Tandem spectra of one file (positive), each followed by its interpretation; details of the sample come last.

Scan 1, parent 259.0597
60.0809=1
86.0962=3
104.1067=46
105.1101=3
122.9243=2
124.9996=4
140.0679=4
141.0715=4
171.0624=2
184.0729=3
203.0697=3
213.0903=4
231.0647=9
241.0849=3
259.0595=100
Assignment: The ion is C14H11O5+. A better scan would help confirm this. tR 15 s.

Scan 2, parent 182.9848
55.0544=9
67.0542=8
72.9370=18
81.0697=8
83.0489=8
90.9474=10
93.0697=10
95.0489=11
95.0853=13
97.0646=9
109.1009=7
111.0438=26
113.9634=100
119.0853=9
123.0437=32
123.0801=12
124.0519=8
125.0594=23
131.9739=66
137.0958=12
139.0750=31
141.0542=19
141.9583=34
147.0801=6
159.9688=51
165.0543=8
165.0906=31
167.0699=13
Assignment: Probably not a sample metabolite as such: iron adduct ion, FeC5H7N2O2+. A better scan would help confirm this. Confidence 0.92. tR 14 s.

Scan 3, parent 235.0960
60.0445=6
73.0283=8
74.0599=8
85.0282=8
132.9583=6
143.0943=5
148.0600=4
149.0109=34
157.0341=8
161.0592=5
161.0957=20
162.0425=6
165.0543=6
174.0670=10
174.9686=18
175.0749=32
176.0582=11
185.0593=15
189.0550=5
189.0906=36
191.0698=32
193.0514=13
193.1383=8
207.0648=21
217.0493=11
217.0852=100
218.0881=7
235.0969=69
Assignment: Likely formula C13H14O4 ([M+H]+, ion C13H15O4+). Confidence 0.80. tR 15 s.
Assigned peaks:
- m/z 73.0283 C3H5O2+
- m/z 85.0282 C4H5O2+
- m/z 161.0592 C10H9O2+ (C3H6O2 lost)
- m/z 161.0957 C11H13O+ (C2H2O3 lost)
- m/z 165.0543 C9H9O3+ (C4H6O lost)
- m/z 174.0670 C11H10O2+•
- m/z 175.0749 C11H11O2+ (C2H4O2 lost)
- m/z 185.0593 C12H9O2+ (CH6O2 lost)
- m/z 189.0550 C11H9O3+ (C2H6O lost)
- m/z 189.0906 C12H13O2+ (CH2O2 lost)
- m/z 191.0698 C11H11O3+ (C2H4O lost)
- m/z 207.0648 C11H11O4+ (C2H4 lost)
- m/z 217.0852 C13H13O3+ (H2O lost)
- m/z 235.0969 C13H15O4+ precursor

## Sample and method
Source: Alternaria
Mass spectrometer: Q Exactive
Study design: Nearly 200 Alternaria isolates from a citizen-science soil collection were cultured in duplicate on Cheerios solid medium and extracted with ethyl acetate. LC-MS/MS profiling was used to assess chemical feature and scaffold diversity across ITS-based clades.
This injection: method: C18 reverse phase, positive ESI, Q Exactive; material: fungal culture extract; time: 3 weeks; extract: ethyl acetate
Data set: Chemical and Genetic Fungal Diversity
Repository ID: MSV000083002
